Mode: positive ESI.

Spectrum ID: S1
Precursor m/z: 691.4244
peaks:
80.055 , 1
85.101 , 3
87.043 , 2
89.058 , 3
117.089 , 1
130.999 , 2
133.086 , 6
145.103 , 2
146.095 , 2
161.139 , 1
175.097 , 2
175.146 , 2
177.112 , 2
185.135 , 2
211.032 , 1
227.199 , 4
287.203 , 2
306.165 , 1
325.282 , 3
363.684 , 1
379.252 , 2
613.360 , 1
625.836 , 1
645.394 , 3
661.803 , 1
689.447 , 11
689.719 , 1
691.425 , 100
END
Fragments with one fitting formula: 161.139 C6H17N4O+, 133.086 C6H13O3+, 85.101 C6H13+. No formula scored well. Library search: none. Observed at 275 s.

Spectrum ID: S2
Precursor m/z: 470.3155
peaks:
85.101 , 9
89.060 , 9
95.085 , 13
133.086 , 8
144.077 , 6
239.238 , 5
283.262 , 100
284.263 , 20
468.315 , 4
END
Fragments with one fitting formula: 95.085 C7H11+, 85.101 C6H13+. Ranked ion formulas (unconfirmed): C22H50NO5P2+ 0.19. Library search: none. Observed at 315 s.

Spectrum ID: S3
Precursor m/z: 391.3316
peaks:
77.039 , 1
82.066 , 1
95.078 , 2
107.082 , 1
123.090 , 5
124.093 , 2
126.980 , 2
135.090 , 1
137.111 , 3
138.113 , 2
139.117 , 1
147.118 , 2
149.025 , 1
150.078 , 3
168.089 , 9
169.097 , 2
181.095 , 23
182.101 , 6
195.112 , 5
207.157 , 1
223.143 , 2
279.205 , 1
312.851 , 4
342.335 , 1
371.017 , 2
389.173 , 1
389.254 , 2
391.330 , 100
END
Fragments with one fitting formula: 169.097 C8H13N2O2+, 107.082 C3H11N2O2+. No formula scored well. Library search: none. Observed at 309 s.

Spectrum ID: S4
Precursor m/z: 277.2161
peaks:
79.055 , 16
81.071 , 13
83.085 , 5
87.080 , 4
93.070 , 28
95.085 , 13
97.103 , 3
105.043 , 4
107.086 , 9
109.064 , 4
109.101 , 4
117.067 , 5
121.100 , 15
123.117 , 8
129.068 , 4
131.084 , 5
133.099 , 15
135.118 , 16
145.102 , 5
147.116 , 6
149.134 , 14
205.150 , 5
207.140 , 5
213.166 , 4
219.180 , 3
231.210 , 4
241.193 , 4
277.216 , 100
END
Ion formula C18H29O2+; adduct and structure open. This scan alone may not settle the call. Observed at 264 s.

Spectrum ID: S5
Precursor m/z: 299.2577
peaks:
79.054 , 14 = C6H7+
81.070 , 44 = C6H9+
83.086 , 100 = C6H11+
84.088 , 15
95.085 , 38 = C7H11+
97.102 , 42
107.084 , 35
109.102 , 25 = C8H13+
111.116 , 45 = C8H15+
119.085 , 20 = C9H11+
121.101 , 23 = C9H13+
123.117 , 18 = C9H15+
125.133 , 25
133.099 , 35
137.096 , 21 = C9H13O+
147.115 , 28
149.131 , 33
151.108 , 26
161.132 , 23 = C12H17+
163.147 , 31 = C12H19+
165.127 , 25
167.143 , 21 = C11H19O+
177.161 , 13
179.176 , 15
181.157 , 18 = C12H21O+
193.158 , 21
245.223 , 69
263.236 , 71 = C18H31O+
END
Likely formula C18H34O3 ([M+H]+, ion C18H35O3+). This scan alone may not settle the call. Observed at 269 s.
Structure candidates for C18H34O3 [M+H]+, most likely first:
- FA 18:1+1O, CCCCCCCCC1OC1CCCCCCCC(=O)O: 0.28
- 10-Oxooctadecanoic acid, CCCCCCCCC(=O)CCCCCCCCC(=O)O: 0.04
- 12-Oxooctadecanoic acid, CCCCCCC(=O)CCCCCCCCCCC(=O)O: 0.03
- something else: 0.65

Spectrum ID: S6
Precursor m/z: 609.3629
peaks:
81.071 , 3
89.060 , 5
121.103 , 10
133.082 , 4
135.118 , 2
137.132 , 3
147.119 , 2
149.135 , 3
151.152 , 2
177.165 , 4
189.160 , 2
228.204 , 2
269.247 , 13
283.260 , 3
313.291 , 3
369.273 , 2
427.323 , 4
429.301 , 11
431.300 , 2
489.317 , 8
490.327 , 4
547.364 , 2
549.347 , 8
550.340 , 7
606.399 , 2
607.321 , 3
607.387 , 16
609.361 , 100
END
Tentative composition C33H53O10+. Observed at 314 s.

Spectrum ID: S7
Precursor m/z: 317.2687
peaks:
81.070 , 6 = C6H9+
85.101 , 11 = C6H13+
95.093 , 5
123.115 , 7
193.192 , 9
211.203 , 14
229.111 , 4
255.231 , 100 = C16H31O2+
256.236 , 22
315.301 , 6
END
[M+H]+ of C18H36O4; a weak lead is 2-(2-hydroxyethoxy)ethyl tetradecanoate, CCCCCCCCCCCCCC(=O)OCCOCCO or something close to it. Likely class: Fatty Acyls. This scan alone may not settle the call. Observed at 327 s.
Structure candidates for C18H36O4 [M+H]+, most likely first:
- 2-(2-hydroxyethoxy)ethyl tetradecanoate, CCCCCCCCCCCCCC(=O)OCCOCCO: 0.64
- something else: 0.36

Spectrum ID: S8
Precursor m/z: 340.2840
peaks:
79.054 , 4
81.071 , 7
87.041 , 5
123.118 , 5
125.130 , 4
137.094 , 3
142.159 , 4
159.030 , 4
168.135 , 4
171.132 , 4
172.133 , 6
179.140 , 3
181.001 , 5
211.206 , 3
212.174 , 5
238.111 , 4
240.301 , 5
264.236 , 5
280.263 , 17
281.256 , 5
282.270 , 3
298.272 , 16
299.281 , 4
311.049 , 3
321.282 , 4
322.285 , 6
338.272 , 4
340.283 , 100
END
Ion formula C20H38NO3+; adduct and structure open. Observed at 311 s.

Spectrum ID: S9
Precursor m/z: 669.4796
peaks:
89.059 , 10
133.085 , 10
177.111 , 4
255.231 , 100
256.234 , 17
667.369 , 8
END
Fragments with one fitting formula: 133.085 C6H13O3+, 89.059 C4H9O2+. Ranked ion formulas (unconfirmed): C33H70N2O9P+ 0.18. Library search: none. Observed at 291 s.

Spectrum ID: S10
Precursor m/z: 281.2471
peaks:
81.070 , 44 = C6H9+
83.086 , 82 = C6H11+
93.070 , 15 = C7H9+
95.085 , 82 = C7H11+
97.101 , 100 = C7H13+
105.068 , 16
107.083 , 20
109.102 , 30 = C8H13+
111.117 , 54 = C8H15+
119.086 , 34 = C9H11+
121.100 , 33 = C9H13+
123.116 , 17 = C9H15+
125.133 , 15
133.102 , 21 = C10H13+
137.132 , 19 = C10H17+
147.118 , 36
149.130 , 27
151.112 , 18
161.134 , 27
165.127 , 26 = C11H17O+
169.119 , 14
175.148 , 21
179.140 , 15
189.165 , 20
193.160 , 21
245.226 , 65 = C18H29+
263.235 , 83
264.239 , 21
END
Ion formula C18H33O2+; adduct and structure open. This scan alone may not settle the call. Observed at 269 s.

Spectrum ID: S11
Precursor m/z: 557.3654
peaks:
261.128 , 1
275.110 , 2
283.261 , 1
301.122 , 1
311.293 , 4 = C20H39O2+
312.303 , 1
319.135 , 13 = C12H24NaO8+
320.140 , 2
499.361 , 6 = C28H51O7+
500.365 , 2
513.339 , 1
557.365 , 100 = precursor
END
Likely CCCCCCCCCCCCCCCC(=O)OCCOCCOCCOCCOCCOCC(=O)O or a close isomer (C28H54O9, [M+Na]+). Likely class: Carboxylic acids and derivatives. Observed at 342 s.
Structure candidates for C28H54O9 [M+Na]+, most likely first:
- CCCCCCCCCCCCCCCC(=O)OCCOCCOCCOCCOCCOCC(=O)O: 0.74
- something else: 0.26

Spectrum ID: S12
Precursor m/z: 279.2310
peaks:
79.055 , 12 = C6H7+
81.069 , 82 = C6H9+
82.072 , 6
93.066 , 4
95.085 , 67 = C7H11+
96.088 , 6
105.069 , 4 = C8H9+
107.085 , 3 = C8H11+
109.100 , 53
119.085 , 6 = C9H11+
121.102 , 14
123.116 , 48 = C9H15+
124.120 , 4
127.073 , 3
131.082 , 4
133.101 , 13 = C10H13+
135.114 , 5
137.132 , 19 = C10H17+
161.133 , 5 = C12H17+
187.152 , 8
195.135 , 6
197.148 , 5
219.175 , 4
223.169 , 5 = C14H23O2+
243.207 , 9
261.217 , 7
262.219 , 4
279.229 , 100 = precursor
END
Probably FA 18:3, C18H30O2, as [M+H]+. Observed at 335 s.

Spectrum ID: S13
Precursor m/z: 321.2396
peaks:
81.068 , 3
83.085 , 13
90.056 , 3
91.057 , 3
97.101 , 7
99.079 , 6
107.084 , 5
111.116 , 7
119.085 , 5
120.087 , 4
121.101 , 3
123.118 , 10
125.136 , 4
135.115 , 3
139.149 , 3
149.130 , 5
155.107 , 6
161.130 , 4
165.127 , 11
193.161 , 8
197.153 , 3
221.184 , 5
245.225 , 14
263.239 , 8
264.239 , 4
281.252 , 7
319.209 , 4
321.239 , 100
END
Tentative composition C18H34NaO3+. Observed at 271 s.

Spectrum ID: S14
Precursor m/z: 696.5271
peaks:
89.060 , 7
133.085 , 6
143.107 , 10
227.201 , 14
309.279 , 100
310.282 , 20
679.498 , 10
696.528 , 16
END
Ion formula C36H74NO11+; adduct and structure open. This scan alone may not settle the call. Observed at 337 s.

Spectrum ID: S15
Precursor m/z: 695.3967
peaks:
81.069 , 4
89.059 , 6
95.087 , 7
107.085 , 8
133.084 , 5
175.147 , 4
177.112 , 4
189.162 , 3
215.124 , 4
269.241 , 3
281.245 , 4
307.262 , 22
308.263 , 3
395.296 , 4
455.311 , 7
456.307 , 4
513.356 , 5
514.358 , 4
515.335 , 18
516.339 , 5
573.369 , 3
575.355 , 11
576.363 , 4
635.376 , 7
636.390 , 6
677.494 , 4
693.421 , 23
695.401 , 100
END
Fragments with one fitting formula: 107.085 C8H11+, 81.069 C6H9+. No formula scored well. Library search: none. Observed at 310 s.

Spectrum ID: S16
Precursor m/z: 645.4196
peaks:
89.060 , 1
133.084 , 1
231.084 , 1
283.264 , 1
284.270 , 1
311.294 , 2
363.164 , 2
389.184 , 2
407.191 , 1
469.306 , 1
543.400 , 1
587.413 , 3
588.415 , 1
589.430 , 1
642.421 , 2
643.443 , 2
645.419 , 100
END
Likely CCCCCCCCCCCCCCCC(=O)OCCOCCOCCOCCOCCOCCOCCOCC(=O)O or a close isomer (C32H62O11, [M+Na]+). Observed at 336 s.

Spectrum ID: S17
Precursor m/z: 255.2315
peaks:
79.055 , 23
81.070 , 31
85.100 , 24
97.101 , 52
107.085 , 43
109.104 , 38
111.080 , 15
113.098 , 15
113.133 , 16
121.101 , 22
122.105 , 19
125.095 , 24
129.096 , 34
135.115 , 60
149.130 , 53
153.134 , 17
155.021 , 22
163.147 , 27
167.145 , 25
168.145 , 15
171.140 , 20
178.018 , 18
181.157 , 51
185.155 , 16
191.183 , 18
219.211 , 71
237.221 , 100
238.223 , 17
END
Ion formula C16H31O2+; adduct and structure open. Observed at 351 s.

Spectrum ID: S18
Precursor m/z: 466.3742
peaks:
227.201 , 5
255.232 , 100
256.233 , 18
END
Ion formula C24H52NO7+; adduct and structure open. Observed at 307 s.

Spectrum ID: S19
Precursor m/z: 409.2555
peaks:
81.068 , 2
95.086 , 5 = C7H11+
109.099 , 4
111.064 , 2
118.064 , 2
120.065 , 1
121.099 , 1
122.074 , 2
127.020 , 1
129.097 , 1
133.089 , 2
151.072 , 1 = C7H12NaO2+
192.097 , 1
227.208 , 1
232.987 , 2
255.234 , 1
256.237 , 2
267.212 , 1
289.212 , 4 = C17H30NaO2+
316.675 , 2
321.297 , 1
347.244 , 2
349.235 , 19
350.231 , 2
407.273 , 10
407.332 , 1
407.375 , 2
409.256 , 100 = precursor
END
Likely formula C21H38O6 ([M+Na]+, ion C21H38NaO6+). Observed at 309 s.

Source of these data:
Species: Homo sapiens
MS platform: maXis
Sample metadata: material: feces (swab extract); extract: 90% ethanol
Data set: AMG 500 09202016
Tags: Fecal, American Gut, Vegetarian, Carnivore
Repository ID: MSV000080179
